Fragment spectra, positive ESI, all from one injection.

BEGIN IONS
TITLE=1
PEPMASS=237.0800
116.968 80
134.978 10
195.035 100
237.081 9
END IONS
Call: Probably not a sample metabolite as such: calcium adduct ion, CaC8H21O3S+. Retention time: 47.3 min.

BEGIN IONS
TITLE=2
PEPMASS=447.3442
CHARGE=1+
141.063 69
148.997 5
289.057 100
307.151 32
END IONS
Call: Best ion formula, uncertain: C28H47O4+. Some main peaks are unassigned, so the spectrum may be mixed. Retention time: 47.6 min.

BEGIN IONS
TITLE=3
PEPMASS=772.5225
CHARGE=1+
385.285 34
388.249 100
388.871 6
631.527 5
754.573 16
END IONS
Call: The ion is C45H75NO7P+. Class: Glycerophospholipids. A better scan would help confirm this. Retention time: 48.3 min.
Fragment ions: m/z 385.285 C22H42O3P+

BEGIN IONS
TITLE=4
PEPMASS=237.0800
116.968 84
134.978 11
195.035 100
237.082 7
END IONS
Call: Probably not a sample metabolite as such: calcium adduct ion, CaC8H21O3S+. Retention time: 48.9 min.

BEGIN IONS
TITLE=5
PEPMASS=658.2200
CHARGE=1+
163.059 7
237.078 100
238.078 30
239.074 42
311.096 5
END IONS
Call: Low-mass fragments fit 163.059 C6H11O5+. Candidate ion formulas, none certain: C31H36N3O13+ (97% of fragment height). Retention time: 49.3 min.

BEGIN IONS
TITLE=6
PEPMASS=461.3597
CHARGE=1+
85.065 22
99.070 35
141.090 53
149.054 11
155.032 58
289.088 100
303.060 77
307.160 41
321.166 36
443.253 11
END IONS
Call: The ion is C29H49O4+. A better scan would help confirm this. Some main peaks are unassigned, so the spectrum may be mixed. Retention time: 49.9 min.

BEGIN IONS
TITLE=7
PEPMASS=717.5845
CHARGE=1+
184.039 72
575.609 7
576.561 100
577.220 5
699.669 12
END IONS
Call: A weak lead: PE-Cer 38:1;O2, C40H81N2O6P, [M+H]+. A better scan would help confirm this. Retention time: 50.2 min.

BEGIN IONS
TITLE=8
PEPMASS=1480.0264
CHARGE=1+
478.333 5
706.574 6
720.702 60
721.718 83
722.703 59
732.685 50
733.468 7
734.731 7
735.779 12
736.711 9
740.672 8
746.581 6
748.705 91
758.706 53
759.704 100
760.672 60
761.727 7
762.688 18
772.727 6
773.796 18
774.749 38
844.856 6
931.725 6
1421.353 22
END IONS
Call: Best ion formula, uncertain: C82H149N2O16P2+. This ion alone may not settle the call. Some main peaks are unassigned, so the spectrum may be mixed. Retention time: 50.3 min.

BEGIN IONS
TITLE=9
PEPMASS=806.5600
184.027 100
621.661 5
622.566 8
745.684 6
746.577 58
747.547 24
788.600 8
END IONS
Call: Best ion formula, uncertain: C46H81NO8P+. A better scan would help confirm this. Retention time: 50.3 min.
Fragment ions: m/z 184.027 C8H9O3P+•

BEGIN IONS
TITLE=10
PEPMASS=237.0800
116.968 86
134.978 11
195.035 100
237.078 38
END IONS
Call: Probably not a sample metabolite as such: calcium adduct ion, CaC8H21O3S+. Retention time: 50.4 min.

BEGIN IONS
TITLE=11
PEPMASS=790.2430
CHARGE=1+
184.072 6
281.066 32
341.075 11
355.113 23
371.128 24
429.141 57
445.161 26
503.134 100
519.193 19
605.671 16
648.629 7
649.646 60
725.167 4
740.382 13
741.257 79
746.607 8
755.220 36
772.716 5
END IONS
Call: Reads as siloxane background ion. A better scan would help confirm this. Retention time: 50.6 min.

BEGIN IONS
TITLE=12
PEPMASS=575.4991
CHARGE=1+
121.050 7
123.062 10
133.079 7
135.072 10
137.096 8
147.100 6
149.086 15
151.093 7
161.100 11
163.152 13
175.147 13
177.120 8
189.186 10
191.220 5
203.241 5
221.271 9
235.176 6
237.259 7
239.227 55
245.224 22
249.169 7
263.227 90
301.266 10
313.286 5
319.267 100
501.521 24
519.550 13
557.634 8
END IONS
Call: Best ion formula, uncertain: C37H67O4+. Some main peaks are unassigned, so the spectrum may be mixed. Retention time: 50.6 min.

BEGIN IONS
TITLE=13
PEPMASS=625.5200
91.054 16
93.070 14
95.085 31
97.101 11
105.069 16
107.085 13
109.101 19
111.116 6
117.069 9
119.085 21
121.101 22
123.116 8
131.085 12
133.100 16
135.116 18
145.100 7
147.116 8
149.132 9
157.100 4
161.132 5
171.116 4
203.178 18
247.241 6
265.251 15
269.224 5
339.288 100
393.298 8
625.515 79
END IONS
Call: Low-mass fragments fit 161.132 C12H17+, 149.132 C11H17+, 147.116 C11H15+, 145.100 C11H13+, 135.116 C10H15+, 133.100 C10H13+, 131.085 C10H11+, 123.116 C9H15+, 121.101 C9H13+, 119.085 C9H11+, 117.069 C9H9+, 111.116 C8H15+, 109.101 C8H13+, 107.085 C8H11+, 105.069 C8H9+, 97.101 C7H13+, 95.085 C7H11+, 93.070 C7H9+, 91.054 C7H7+. Retention time: 50.9 min.

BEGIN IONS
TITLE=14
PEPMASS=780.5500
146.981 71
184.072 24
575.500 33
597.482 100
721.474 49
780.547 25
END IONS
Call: Ion C42H80NNaO8P+, likely [M+Na]+ of C42H80NO8P; structure open. Class: Glycerophospholipids. Retention time: 51.1 min.
Fragment ions: m/z 780.547 precursor; m/z 721.474 C39H71NaO8P+ (C3H9N lost); m/z 146.981 C2H5NaO4P+

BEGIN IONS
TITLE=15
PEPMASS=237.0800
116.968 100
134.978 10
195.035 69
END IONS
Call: Probably not a sample metabolite as such: calcium adduct ion, CaC8H21O3S+. Retention time: 51.5 min.

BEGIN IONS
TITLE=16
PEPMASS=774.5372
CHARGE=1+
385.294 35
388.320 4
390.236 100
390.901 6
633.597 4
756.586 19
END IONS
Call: Best ion formula, uncertain: C45H77NO7P+. A better scan would help confirm this. Retention time: 51.6 min.

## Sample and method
Species: Mus musculus
MS platform: LTQ Orbitrap Velos
Time: 2 days
Method: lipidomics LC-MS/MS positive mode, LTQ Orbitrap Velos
Material: lung
Dataset: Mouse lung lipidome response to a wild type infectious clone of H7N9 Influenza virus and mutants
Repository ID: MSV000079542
